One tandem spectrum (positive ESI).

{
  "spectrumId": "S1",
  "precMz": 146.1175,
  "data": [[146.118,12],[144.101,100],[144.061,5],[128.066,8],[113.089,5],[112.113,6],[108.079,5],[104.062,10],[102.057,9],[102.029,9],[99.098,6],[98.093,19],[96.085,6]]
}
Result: Ion formula C7H16NO2+; adduct and structure open. Observed at 0.3 min.

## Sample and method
Source given for the study: animalia
Instrument: maXis
Preparation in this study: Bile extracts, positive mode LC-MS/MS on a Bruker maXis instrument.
Material: bile
Method: positive mode LC-MS/MS, maXis
Data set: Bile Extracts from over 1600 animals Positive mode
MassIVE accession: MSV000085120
